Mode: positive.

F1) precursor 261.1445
59.0500 4
60.0816 9 C3H10N+
69.0343 4
81.0341 22 C5H5O+
83.0497 3
84.0450 6 C4H6NO+
84.0814 3
85.0290 74 C4H5O2+
86.0970 100 C5H12N+
87.0446 3
87.1004 5
88.0399 3
98.9846 46
99.0446 4
102.0554 3
109.0288 27 C6H5O2+
127.0392 10 C6H7O3+
130.0499 8 C5H8NO3+
130.0864 4 C6H12NO2+
144.1019 3
145.0497 13 C6H9O4+
146.0810 4
148.0604 27 C5H10NO4+
163.0601 6 C6H11O5+ (loss of C5H10N2)
167.0816 3
185.0807 4
244.1546 6
261.1445 12 precursor
Assignment: Ion C11H21N2O5+, likely [M+H]+ of C11H20N2O5; structure open. Likely class: Carboxylic acids and derivatives. Confidence 0.71. Elutes at 24 s.

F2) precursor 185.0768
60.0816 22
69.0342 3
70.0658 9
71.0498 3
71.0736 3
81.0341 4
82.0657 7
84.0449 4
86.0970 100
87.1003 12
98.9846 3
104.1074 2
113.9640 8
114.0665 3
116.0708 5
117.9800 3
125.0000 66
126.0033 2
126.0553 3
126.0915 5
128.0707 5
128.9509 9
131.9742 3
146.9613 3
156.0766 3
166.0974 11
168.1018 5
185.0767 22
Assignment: Ion formula C5H15NO4P+; adduct and structure open. Likely class: Organonitrogen compounds. The selected precursor is its M+1 isotope peak. Confidence 0.98. Elutes at 19 s.

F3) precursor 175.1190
60.0564 66
70.0658 100 C4H8N+
71.0691 5
72.0814 5 C4H10N+
112.0872 9 C5H10N3+ (loss of CH5NO2)
113.0712 10 C5H9N2O+ (loss of CH6N2O)
115.0869 5 C5H11N2O+ (loss of CH4N2O)
116.0708 66 C5H10NO2+ (loss of CH5N3)
117.0741 4
130.0976 25 C5H12N3O+ (loss of CH3NO)
134.0189 5
157.1084 5 C6H13N4O+ (loss of H2O)
158.0924 21 C6H12N3O2+ (loss of NH3)
159.0764 15
175.1189 76 precursor
Assignment: Tentatively Arginine, NC(N)=NCCCC(N)C(=O)O (C6H14N4O2, [M+H]+). Likely class: Carboxylic acids and derivatives. Confidence 0.68. Elutes at 14 s.
Possible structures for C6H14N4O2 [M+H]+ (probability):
- Arginine, NC(N)=NCCCC(N)C(=O)O 0.68
- something else 0.32

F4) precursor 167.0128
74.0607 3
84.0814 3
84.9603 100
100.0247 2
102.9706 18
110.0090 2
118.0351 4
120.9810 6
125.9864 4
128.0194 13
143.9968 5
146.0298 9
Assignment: Likely inorganic or metal-containing ion. Confidence 0.80. Elutes at 13 s.

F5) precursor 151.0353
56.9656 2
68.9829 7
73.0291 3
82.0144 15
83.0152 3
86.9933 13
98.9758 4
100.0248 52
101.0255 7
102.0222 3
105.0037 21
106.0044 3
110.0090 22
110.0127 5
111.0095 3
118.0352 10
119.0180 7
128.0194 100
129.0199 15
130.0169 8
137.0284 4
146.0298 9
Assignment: Probably not a sample metabolite as such: magnesium adduct ion, MgC5H7N2O2+. Confidence 0.79. Elutes at 13 s.

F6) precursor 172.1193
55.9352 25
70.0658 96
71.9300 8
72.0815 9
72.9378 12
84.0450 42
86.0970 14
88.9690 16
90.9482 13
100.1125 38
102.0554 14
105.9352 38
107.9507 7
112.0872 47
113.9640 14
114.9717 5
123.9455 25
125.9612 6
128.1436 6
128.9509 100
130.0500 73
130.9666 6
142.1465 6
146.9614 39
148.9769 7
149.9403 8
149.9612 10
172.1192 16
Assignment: Tentative composition C6H14N5O+. This scan alone may not settle the call. Much of the strong signal is not assigned to this ion. Elutes at 20 s.

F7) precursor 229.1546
58.0659 1 C3H8N+
60.0815 3 C3H10N+ protonated trimethylamine
70.0658 8 C4H8N+ pyrrolinium (proline/pyrrolidine immonium)
72.0813 1 C4H10N+
86.0606 3 C4H8NO+
86.0970 1
97.0288 1 C5H5O2+
98.0605 3 C5H8NO+
109.0652 1 C7H9O+
113.9639 2
114.0553 1 C5H8NO2+
116.9637 1
124.0758 2 C7H10NO+
126.0914 1 C7H12NO+
128.9510 1
142.0862 15 C7H12NO2+ (loss of C4H9NO)
143.0896 1
170.0811 1 C8H12NO3+ (loss of C3H9N)
182.0813 1
184.0966 1 C9H14NO3+ (loss of C2H7N)
194.0813 1
212.0920 1
212.1278 1 C11H18NO3+ (loss of NH3)
229.1546 100 precursor
Assignment: Likely Tmap, CC(C(=O)N1CCCC1C(=O)[O-])[N+](C)(C)C (C11H21N2O3, [M]+). Confidence 0.79. Elutes at 22 s.
Possible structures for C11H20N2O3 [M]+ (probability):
- Tmap, CC(C(=O)N1CCCC1C(=O)[O-])[N+](C)(C)C 0.79
- something else 0.21

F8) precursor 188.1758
58.0659 4
60.0565 3
60.0816 2
70.0658 9 C4H8N+
72.0815 100 C4H10N+ (*CCCCN)
73.0848 5
74.0720 2
84.0450 5 C4H6NO+
84.0814 11 C5H10N+
100.0761 80 C5H10NO+ (*CCCNC(C)=O)
101.0794 5
112.1123 4
112.8961 2
114.0917 9 C6H12NO+ (loss of C3H10N2)
116.0709 4
117.1025 12 C5H13N2O+ (*NCCCNC(C)=O)
129.1026 3
130.0501 3
130.0867 7
130.0976 39 C5H12N3O+ (loss of C4H10)
144.1134 3
147.0251 3
166.0019 2
171.1492 44 C9H19N2O+ (loss of NH3)
172.1527 5
184.0124 3
188.1758 36 precursor
Assignment: Likely N1-Acetylspermidine, CC(=O)NCCCNCCCCN (C9H21N3O, [M+H]+). Likely class: Carboximidic acids and derivatives. Confidence 0.78. Elutes at 14 s.
Possible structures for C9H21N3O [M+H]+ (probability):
- N1-Acetylspermidine, CC(=O)NCCCNCCCCN 0.78
- N8-Acetylspermidine, CC(=O)NCCCCNCCCN 0.03
- something else 0.19

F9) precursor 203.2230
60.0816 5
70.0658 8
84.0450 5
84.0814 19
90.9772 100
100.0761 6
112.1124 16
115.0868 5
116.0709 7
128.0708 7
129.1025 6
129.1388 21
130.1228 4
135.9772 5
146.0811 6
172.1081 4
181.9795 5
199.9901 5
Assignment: Likely Spermine, NCCCNCCCCNCCCN (C10H26N4, [M+H]+). Elutes at 13 s.

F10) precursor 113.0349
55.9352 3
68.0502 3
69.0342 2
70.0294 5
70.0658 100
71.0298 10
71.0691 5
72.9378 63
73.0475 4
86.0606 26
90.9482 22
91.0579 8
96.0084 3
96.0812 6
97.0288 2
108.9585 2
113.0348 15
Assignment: Tentative composition C4H5N2O2+. Much of the strong signal is not assigned to this ion. Elutes at 21 s.

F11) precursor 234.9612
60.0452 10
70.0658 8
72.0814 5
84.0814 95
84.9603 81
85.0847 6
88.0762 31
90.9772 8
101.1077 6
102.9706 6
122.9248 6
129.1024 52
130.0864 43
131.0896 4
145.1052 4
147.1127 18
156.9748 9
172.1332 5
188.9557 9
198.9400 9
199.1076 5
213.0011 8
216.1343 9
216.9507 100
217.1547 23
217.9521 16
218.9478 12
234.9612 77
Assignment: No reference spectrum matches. No confident formula. Mass differences fit H2O to 216.9507. Elutes at 13 s.

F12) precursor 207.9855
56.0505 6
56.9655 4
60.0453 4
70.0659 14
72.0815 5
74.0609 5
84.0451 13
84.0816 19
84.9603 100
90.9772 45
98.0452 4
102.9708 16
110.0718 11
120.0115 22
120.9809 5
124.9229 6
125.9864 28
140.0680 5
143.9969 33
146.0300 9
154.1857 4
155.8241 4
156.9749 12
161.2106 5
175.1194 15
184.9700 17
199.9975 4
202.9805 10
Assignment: Likely inorganic or metal-containing ion. This scan alone may not settle the call. Confidence 0.78. Elutes at 13 s.

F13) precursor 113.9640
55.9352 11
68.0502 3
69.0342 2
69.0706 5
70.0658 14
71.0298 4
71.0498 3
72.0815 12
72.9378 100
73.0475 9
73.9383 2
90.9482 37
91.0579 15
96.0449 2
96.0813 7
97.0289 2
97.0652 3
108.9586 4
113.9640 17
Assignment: Probably not a sample metabolite as such: iron adduct ion, FeC2H4NO+. Confidence 0.97. Elutes at 24 s.

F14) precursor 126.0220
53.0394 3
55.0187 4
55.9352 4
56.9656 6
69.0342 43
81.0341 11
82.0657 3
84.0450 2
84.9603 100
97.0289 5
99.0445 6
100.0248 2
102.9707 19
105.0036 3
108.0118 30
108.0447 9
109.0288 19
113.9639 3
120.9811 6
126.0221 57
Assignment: Ion formula C2H8NO3S+; adduct and structure open. Much of the strong signal is not assigned to this ion. Elutes at 16 s.

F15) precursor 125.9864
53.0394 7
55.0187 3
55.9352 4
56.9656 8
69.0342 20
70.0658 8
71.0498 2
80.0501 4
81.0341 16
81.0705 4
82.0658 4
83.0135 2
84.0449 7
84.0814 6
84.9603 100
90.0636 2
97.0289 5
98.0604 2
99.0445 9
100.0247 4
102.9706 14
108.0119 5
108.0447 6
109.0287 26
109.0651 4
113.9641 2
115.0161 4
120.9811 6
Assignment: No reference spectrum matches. No confident formula. Elutes at 19 s.

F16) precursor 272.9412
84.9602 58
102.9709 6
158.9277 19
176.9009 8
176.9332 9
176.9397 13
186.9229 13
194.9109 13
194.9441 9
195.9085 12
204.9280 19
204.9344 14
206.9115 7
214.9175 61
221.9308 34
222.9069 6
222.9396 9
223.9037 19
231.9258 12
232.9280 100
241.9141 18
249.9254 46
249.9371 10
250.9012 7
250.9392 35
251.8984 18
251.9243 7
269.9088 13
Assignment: Likely inorganic or metal-containing ion. Confidence 0.80. Elutes at 12 s.

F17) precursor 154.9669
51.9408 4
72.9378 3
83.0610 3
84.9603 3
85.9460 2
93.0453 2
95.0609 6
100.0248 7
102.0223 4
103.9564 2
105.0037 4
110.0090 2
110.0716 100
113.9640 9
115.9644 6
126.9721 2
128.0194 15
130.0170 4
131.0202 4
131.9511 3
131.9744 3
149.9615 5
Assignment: Likely inorganic or metal-containing ion. This scan alone may not settle the call. Confidence 0.78. Elutes at 12 s.

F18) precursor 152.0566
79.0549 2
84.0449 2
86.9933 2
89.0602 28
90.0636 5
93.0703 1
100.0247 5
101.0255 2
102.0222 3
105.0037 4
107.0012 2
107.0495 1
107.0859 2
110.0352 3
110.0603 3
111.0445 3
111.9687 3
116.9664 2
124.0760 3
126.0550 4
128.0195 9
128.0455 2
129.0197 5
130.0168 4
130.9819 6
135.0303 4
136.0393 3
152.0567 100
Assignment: Tentative composition C5H6N5O+. Elutes at 23 s.

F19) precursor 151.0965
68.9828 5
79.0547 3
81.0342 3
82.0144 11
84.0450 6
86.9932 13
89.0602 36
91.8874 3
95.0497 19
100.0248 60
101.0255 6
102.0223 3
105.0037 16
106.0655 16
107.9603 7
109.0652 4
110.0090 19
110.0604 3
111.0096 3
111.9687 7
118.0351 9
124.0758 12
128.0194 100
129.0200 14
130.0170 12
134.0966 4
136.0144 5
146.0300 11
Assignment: Ion formula C6H15O4+; adduct and structure open. Much of the strong signal is not assigned to this ion. Elutes at 25 s.

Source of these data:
Sample origin: Homo sapiens
MS platform: Q Exactive
Study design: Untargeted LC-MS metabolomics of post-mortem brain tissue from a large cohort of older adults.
Run details: material: brain tissue
Study: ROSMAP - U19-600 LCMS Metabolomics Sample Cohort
